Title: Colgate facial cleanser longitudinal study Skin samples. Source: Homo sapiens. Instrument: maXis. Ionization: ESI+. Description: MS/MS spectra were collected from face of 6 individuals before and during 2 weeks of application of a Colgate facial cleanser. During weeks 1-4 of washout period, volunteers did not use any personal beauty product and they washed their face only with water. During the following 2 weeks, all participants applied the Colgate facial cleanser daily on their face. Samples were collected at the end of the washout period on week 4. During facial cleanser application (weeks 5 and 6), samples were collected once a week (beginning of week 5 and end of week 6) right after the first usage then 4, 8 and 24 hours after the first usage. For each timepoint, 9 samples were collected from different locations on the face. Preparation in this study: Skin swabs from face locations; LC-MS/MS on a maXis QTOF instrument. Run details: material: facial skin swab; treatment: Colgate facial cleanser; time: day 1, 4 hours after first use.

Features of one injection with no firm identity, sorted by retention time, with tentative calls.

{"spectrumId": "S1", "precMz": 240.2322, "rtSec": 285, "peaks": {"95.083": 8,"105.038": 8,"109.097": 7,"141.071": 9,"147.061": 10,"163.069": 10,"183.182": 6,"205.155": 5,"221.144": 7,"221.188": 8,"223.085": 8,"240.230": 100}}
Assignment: Tentative composition C15H30NO+. This scan alone may not settle the call.

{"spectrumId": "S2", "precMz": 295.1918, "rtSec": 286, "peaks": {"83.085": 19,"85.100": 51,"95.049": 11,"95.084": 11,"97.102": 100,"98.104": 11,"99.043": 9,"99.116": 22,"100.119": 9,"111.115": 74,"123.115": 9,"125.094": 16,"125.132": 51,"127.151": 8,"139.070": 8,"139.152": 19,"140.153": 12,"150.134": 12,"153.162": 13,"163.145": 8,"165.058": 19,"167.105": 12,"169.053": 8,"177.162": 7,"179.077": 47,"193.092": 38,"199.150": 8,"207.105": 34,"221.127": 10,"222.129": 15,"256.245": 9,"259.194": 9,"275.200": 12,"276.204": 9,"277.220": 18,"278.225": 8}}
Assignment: Tentative composition C14H31O4S+. This scan alone may not settle the call.
Ranked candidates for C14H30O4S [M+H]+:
  sodium-tetradecyl-sulfate, CCCCC(CC)CCC(CC(C)C)OS(=O)(=O)O 0.17
  9-hydroxytetradecane-5-sulfonic acid, CCCCCC(O)CCCC(CCCC)S(=O)(=O)O 0.06
  7-hydroxytetradecane-5-sulfonic acid, CCCCCCCC(O)CC(CCCC)S(=O)(=O)O 0.05
  8-hydroxytetradecane-3-sulfonic acid, CCCCCCC(O)CCCCC(CC)S(=O)(=O)O 0.04
  7-hydroxytetradecane-3-sulfonic acid, CCCCCCCC(O)CCCC(CC)S(=O)(=O)O 0.04
  none of these 0.64
Peak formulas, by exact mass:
  m/z 207.105 C9H19O3S+
  m/z 199.150 C12H23S+
  m/z 169.053 C5H13O4S+
  m/z 165.058 C6H13O3S+
  m/z 125.132 C9H17+
  m/z 111.115 C8H15+
  m/z 99.116 C7H15+
  m/z 99.043 C5H7O2+
  m/z 97.102 C7H13+
  m/z 95.084 C7H11+
  m/z 95.049 C6H7O+
  m/z 85.100 C6H13+
  m/z 83.085 C6H11+

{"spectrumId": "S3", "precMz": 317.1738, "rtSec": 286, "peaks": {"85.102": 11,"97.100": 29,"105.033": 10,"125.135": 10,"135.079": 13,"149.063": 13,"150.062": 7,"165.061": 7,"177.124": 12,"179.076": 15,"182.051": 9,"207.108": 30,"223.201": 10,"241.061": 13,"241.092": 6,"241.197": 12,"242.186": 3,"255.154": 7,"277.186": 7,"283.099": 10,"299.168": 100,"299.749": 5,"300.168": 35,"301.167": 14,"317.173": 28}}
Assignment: Ion formula C19H25O4+; adduct and structure open. This scan alone may not settle the call. Much of the strong signal is not assigned to this ion.

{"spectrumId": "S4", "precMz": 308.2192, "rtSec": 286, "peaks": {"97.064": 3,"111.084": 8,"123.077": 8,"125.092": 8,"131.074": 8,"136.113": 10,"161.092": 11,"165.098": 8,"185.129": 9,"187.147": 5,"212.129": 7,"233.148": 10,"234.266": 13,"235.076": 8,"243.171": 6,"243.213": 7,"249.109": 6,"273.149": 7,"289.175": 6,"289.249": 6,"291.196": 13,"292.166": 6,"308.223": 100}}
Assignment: Tentative composition C18H30NO3+. This scan alone may not settle the call.

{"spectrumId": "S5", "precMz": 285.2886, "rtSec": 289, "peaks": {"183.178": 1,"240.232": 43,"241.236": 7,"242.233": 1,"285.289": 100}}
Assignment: Likely N-[3-(Dimethylamino)propyl]dodecanamide, CCCCCCCCCCCC(=O)NCCCN(C)C or a close isomer (C17H36N2O, [M+H]+). Class: Fatty Acyls.
Ranked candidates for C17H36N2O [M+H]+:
  N-[3-(Dimethylamino)propyl]dodecanamide, CCCCCCCCCCCC(=O)NCCCN(C)C 0.90
  none of these 0.10
Peak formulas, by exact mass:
  m/z 285.289 precursor
  m/z 240.232 C15H30NO+

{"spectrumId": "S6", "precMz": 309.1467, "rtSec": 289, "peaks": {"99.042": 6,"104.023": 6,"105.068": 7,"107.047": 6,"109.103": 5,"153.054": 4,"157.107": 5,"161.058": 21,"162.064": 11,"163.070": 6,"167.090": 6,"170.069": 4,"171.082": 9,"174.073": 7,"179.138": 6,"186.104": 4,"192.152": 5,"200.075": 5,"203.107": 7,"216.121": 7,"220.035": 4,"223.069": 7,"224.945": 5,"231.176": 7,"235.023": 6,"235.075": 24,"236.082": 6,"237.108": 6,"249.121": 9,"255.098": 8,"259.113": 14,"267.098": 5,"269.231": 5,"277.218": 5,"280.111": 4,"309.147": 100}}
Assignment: Tentative composition C20H21O3+. This scan alone may not settle the call.

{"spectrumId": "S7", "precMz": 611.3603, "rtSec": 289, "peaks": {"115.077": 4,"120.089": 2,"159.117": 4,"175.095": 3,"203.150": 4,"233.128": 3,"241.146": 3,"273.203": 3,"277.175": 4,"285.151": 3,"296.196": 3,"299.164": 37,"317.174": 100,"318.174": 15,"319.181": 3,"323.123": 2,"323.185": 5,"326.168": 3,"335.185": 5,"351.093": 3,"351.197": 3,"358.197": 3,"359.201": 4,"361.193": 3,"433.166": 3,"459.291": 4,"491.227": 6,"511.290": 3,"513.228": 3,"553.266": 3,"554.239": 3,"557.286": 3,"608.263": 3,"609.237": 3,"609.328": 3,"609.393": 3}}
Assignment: Tentative composition C28H60NaO8S2+.

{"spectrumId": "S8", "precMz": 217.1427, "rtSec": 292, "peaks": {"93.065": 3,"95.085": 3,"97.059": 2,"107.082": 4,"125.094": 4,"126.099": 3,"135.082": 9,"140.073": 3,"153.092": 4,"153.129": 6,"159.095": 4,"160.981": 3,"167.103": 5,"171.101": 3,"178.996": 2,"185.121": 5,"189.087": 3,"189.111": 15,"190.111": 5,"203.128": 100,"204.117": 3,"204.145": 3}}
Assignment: Tentatively 10-Methoxy-10-oxodecanoic acid, COC(=O)CCCCCCCCC(=O)O or a related isomer (C11H20O4, [M+H]+). This scan alone may not settle the call.
Ranked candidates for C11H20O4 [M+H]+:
  Undecanedioic acid, O=C(O)CCCCCCCCCC(=O)O 0.30
  Dimethyl azelate, COC(=O)CCCCCCCC(=O)OC 0.18
  methyl 8-acetyloxyoctanoate, COC(=O)CCCCCCCOC(C)=O 0.17
  10-Methoxy-10-oxodecanoic acid, COC(=O)CCCCCCCCC(=O)O 0.07
  none of these 0.28
Peak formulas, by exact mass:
  m/z 203.128 C10H19O4+
  m/z 189.111 C9H17O4+
  m/z 153.092 C9H13O2+

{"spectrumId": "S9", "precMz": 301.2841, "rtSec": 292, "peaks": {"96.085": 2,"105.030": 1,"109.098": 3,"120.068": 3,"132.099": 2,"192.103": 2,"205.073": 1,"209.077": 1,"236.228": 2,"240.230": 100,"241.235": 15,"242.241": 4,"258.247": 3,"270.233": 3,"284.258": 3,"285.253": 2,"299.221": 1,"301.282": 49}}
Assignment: C17H37N2O2+; most likely C17H36N2O2 as [M+H]+. No structure assigned. This scan alone may not settle the call.
Ranked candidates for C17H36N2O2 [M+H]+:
  lauramidopropyl dimethylamine oxide, CCCCCCCCCCCC(=O)NCCC[N+](C)(C)[O-] 0.45
  none of these 0.55
Peak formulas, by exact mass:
  m/z 301.282 precursor
  m/z 240.230 C15H30NO+

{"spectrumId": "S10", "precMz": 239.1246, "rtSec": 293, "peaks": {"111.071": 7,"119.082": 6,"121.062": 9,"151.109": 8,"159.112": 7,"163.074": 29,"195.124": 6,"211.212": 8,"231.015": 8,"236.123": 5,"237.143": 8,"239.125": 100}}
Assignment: Tentative composition C11H20NaO4+.
Peak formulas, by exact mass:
  m/z 239.125 precursor
  m/z 151.109 C8H16NaO+
  m/z 121.062 C6H10NaO+

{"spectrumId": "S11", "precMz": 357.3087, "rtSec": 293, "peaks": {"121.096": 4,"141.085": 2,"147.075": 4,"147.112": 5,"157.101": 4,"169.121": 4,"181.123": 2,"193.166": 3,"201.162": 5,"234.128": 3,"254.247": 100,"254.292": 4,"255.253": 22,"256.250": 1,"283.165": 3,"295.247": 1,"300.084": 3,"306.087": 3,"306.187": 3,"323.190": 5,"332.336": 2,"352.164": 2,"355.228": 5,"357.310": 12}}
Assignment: C20H41N2O3+; most likely C20H40N2O3 as [M+H]+. No structure assigned. This scan alone may not settle the call.
Ranked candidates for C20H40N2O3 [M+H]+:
  carboxymethyl-dimethyl-[3-(tridecanoylamino)propyl]azanium, CCCCCCCCCCCCC(=O)NCCC[N+](C)(C)CC(=O)[O-] 0.16
  CCCCCCCCCCCCCC(=O)NCC[N+](C)(C)CC(=O)[O-] (in silico) 0.05
  none of these 0.79
Peak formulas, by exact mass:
  m/z 357.310 precursor
  m/z 254.247 C16H32NO+
  m/z 157.101 C12H13+
  m/z 147.112 C6H15N2O2+

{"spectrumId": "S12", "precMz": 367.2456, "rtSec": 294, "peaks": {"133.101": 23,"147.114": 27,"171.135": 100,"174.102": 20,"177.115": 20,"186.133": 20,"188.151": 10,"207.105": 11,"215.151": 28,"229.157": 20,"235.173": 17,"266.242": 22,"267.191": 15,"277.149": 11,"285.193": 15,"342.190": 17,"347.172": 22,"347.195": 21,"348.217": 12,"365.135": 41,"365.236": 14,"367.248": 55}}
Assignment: Tentative composition C21H35O5+. This scan alone may not settle the call. Much of the strong signal is not assigned to this ion.

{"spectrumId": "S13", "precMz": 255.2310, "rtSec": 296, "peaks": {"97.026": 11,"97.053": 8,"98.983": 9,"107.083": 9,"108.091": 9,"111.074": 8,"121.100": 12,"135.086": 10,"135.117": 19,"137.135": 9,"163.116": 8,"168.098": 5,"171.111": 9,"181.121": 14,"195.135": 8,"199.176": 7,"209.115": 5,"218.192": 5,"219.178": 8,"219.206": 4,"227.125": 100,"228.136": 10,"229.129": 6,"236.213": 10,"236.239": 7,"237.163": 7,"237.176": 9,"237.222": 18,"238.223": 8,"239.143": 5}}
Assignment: C16H31O2+; most likely C16H30O2 as [M+H]+. No structure assigned.

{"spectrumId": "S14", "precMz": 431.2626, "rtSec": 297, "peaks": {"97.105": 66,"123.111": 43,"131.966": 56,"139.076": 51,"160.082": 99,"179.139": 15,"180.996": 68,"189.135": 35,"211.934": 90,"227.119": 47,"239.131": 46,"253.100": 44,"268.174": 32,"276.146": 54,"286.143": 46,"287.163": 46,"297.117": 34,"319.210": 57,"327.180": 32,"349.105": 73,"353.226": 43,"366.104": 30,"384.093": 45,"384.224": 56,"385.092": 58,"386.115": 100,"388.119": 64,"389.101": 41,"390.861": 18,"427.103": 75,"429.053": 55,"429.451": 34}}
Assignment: Ion formula C20H40NaO8+; adduct and structure open. This ion alone may not settle the call.

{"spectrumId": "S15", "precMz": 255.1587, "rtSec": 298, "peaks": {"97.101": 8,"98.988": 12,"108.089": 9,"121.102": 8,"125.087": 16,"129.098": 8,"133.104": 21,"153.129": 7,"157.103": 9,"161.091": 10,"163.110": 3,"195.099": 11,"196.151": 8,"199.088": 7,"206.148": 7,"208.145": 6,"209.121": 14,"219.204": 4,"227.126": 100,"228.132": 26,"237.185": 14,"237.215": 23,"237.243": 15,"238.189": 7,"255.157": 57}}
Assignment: Tentative composition C14H23O4+. This scan alone may not settle the call.

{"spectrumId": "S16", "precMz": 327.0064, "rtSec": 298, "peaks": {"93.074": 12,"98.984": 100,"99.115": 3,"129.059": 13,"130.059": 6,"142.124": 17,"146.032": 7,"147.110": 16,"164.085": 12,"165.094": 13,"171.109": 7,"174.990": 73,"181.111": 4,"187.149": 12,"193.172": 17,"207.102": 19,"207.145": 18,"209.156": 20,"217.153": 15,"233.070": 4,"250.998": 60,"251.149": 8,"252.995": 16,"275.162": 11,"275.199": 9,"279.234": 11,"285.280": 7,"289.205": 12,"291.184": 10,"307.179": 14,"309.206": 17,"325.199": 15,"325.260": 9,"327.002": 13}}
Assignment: Ion formula C9H19Cl3O4P+; adduct and structure open. Much of the strong signal is not assigned to this ion.
